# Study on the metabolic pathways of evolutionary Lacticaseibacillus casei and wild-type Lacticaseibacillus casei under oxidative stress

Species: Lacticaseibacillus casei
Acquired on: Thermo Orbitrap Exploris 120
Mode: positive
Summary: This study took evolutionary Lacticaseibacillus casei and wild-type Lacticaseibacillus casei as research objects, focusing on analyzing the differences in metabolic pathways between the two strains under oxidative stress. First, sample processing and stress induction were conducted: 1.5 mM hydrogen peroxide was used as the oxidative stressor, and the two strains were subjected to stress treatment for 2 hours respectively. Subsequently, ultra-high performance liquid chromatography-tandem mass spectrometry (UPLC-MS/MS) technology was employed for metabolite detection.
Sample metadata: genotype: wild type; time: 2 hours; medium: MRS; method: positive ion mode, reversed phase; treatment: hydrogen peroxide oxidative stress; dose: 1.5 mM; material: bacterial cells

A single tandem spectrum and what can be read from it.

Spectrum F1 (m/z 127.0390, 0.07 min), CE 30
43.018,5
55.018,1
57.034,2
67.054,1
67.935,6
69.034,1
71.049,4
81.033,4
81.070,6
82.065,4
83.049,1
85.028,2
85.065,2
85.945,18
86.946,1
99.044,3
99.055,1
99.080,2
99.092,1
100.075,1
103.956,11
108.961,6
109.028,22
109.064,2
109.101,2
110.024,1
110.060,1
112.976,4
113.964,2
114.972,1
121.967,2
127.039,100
Ion formula C6H7O3+; adduct and structure open. The spectrum may be mixed.
